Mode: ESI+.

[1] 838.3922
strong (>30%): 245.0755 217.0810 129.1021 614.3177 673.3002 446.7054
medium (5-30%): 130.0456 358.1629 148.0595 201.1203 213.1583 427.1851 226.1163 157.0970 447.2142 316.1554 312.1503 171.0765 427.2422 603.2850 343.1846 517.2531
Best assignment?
No formula scored well. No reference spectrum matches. Observed at 4.8 min.

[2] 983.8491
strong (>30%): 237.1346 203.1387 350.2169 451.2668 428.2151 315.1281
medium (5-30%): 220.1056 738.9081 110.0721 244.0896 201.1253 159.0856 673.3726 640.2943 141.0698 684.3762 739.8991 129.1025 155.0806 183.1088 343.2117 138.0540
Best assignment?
Low-mass fragments fit 141.0698 C11H9+. No formula scored well. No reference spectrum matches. Observed at 5.1 min.

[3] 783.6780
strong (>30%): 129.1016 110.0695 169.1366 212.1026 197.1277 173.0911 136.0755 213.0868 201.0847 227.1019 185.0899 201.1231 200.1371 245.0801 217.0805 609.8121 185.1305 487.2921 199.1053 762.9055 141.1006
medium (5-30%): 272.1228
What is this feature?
Low-mass fragments fit 173.0911 C7H13N2O3+, 136.0755 C8H10NO+. Commonly read as 136.0755 (tyrosine immonium), though other structures fit. No formula scored well. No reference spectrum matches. Observed at 5.0 min.

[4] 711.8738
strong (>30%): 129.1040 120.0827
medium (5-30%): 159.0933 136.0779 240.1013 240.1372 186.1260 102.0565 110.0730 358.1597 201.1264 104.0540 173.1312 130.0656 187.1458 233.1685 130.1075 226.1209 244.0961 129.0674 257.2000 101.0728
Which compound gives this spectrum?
Low-mass fragments fit 173.1312 C13H17+, 130.0656 C9H8N+. No formula scored well. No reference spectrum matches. Observed at 5.4 min.

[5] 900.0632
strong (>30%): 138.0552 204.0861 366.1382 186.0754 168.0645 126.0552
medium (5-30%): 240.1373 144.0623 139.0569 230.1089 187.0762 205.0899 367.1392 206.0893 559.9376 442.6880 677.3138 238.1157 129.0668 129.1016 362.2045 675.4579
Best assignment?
Low-mass fragments fit 138.0552 C7H8NO2+, 126.0552 C6H8NO2+. No formula scored well. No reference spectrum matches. Observed at 2.5 min.

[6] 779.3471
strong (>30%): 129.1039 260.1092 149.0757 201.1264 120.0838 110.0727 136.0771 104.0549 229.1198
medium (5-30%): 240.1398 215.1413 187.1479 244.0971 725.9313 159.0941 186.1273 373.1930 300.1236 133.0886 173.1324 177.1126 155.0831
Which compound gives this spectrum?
Low-mass fragments fit 173.1324 C13H17+. No formula scored well. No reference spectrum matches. Observed at 5.4 min.

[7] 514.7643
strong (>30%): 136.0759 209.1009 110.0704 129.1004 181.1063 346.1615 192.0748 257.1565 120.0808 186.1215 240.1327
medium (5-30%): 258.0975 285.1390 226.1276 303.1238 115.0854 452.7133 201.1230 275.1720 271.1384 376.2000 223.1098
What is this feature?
Low-mass fragments fit 136.0759 C8H10NO+, 115.0854 C5H11N2O+, 110.0704 C5H8N3+. Commonly read as 136.0759 (tyrosine immonium), 110.0704 (histidine immonium), though other structures fit. No formula scored well. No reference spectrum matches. Observed at 3.3 min.

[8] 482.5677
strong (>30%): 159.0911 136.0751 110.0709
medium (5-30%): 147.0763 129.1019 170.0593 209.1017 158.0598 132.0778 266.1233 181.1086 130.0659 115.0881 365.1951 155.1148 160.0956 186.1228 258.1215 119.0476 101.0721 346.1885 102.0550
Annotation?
Low-mass fragments fit 159.0911 C10H11N2+, 102.0550 C4H8NO2+. Commonly read as 159.0911 (tryptophan immonium), though other structures fit. No formula scored well. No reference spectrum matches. Observed at 3.3 min.

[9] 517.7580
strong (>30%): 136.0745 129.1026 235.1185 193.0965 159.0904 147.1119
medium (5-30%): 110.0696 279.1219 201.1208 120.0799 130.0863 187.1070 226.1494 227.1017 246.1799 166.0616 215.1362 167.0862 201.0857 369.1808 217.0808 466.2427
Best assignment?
Low-mass fragments fit 159.0904 C10H11N2+, 147.1119 C6H15N2O2+, 130.0863 C6H12NO2+. Commonly read as 159.0904 (tryptophan immonium), though other structures fit. No formula scored well. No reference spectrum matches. Observed at 4.2 min.

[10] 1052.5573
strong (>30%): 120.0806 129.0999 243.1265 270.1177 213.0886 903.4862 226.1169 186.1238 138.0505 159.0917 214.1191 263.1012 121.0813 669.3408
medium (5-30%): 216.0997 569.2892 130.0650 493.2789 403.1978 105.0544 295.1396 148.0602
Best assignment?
Low-mass fragments fit 130.0650 C9H8N+, 105.0544 C4H9O3+. Commonly read as 130.0650 (indole methylene), though other structures fit. No formula scored well. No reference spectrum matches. Observed at 6.0 min.

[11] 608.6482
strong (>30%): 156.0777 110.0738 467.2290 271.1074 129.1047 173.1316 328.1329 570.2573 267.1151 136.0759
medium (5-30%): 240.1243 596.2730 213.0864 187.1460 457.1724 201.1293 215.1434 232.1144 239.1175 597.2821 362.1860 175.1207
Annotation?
Low-mass fragments fit 173.1316 C13H17+, 136.0759 C8H10NO+. Commonly read as 136.0759 (tyrosine immonium), though other structures fit. No formula scored well. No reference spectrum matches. Observed at 5.4 min.

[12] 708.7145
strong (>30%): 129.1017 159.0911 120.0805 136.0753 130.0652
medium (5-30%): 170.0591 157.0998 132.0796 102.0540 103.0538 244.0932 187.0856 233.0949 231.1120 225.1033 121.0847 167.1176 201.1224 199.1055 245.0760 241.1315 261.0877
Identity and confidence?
Low-mass fragments fit 167.1176 C9H15N2O+, 159.0911 C10H11N2+, 157.0998 C12H13+, 132.0796 C9H10N+, 130.0652 C9H8N+, 103.0538 C8H7+, 102.0540 C4H8NO2+. Commonly read as 159.0911 (tryptophan immonium), 130.0652 (indole methylene), though other structures fit. No formula scored well. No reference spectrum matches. Observed at 6.0 min.

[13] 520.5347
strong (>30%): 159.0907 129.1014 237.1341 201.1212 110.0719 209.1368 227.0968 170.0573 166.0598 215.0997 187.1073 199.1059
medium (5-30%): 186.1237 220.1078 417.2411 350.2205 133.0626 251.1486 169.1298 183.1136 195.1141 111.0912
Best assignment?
Low-mass fragments fit 159.0907 C10H11N2+, 111.0912 C6H11N2+. Commonly read as 159.0907 (tryptophan immonium), though other structures fit. No formula scored well. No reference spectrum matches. Observed at 4.5 min.

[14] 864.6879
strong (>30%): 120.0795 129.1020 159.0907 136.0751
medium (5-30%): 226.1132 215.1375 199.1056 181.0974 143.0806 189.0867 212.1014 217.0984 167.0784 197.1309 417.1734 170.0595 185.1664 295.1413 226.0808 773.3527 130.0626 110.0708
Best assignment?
Low-mass fragments fit 159.0907 C10H11N2+, 143.0806 C6H11N2O2+, 110.0708 C5H8N3+. Commonly read as 159.0907 (tryptophan immonium), though other structures fit. No formula scored well. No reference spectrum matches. Observed at 6.1 min.

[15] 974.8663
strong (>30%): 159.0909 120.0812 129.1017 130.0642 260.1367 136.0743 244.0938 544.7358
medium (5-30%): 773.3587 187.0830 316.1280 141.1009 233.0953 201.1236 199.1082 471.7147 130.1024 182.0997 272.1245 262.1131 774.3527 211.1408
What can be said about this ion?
Low-mass fragments fit 159.0909 C10H11N2+, 130.0642 C9H8N+. Commonly read as 159.0909 (tryptophan immonium), 130.0642 (indole methylene), though other structures fit. No formula scored well. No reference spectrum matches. Observed at 6.0 min.

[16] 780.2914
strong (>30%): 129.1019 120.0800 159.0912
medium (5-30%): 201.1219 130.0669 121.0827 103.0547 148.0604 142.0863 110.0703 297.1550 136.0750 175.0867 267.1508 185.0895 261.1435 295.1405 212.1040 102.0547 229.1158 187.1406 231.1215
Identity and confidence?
Low-mass fragments fit 159.0912 C10H11N2+, 142.0863 C7H12NO2+, 110.0703 C5H8N3+, 103.0547 C8H7+, 102.0547 C4H8NO2+. Commonly read as 159.0912 (tryptophan immonium), though other structures fit. No formula scored well. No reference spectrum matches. Observed at 6.1 min.

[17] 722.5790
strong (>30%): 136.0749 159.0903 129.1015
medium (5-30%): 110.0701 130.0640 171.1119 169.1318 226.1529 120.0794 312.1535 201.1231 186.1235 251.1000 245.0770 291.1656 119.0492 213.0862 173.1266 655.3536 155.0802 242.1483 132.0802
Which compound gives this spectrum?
Low-mass fragments fit 159.0903 C10H11N2+, 132.0802 C9H10N+, 130.0640 C9H8N+, 110.0701 C5H8N3+. Commonly read as 159.0903 (tryptophan immonium), 130.0640 (indole methylene), 110.0701 (histidine immonium), though other structures fit. No formula scored well. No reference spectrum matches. Observed at 5.4 min.

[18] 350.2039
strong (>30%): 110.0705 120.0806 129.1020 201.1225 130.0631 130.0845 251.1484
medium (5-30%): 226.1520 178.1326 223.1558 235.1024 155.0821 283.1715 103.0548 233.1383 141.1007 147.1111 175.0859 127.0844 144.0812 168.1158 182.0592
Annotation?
Low-mass fragments fit 144.0812 C10H10N+, 110.0705 C5H8N3+, 103.0548 C8H7+. Commonly read as 110.0705 (histidine immonium), though other structures fit. No formula scored well. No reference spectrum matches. Observed at 3.6 min.

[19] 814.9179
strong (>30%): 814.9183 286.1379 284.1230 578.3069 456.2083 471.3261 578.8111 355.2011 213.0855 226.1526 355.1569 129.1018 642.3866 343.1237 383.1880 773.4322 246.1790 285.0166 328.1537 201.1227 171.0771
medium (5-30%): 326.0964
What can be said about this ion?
No formula scored well. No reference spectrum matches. Observed at 3.5 min.

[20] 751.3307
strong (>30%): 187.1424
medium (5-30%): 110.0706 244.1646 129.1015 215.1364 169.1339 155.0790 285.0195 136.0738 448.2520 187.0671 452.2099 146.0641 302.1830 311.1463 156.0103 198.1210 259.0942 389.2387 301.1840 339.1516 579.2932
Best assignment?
Low-mass fragments fit 169.1339 C9H17N2O+, 110.0706 C5H8N3+. Commonly read as 110.0706 (histidine immonium), though other structures fit. No formula scored well. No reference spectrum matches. Observed at 3.5 min.

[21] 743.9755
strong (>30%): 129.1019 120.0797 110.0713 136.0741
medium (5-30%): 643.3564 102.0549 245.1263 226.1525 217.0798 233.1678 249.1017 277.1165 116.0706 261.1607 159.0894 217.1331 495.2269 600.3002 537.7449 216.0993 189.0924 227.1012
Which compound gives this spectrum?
Low-mass fragments fit 116.0706 C5H10NO2+, 102.0549 C4H8NO2+. No formula scored well. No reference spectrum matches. Observed at 5.8 min.

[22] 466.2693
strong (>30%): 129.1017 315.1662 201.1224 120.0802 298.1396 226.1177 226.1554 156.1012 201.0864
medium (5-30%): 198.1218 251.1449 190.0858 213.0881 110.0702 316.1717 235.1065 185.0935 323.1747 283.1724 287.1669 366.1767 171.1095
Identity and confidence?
Low-mass fragments fit 110.0702 C5H8N3+. Commonly read as 110.0702 (histidine immonium), though other structures fit. No formula scored well. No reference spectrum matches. Observed at 3.6 min.

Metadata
Source: Homo sapiens
Acquired on: maXis
Method: aqueous extract, maXis
Material: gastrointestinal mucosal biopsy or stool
Study: Human dataset
Keywords: Human, Gastrointestinal tract
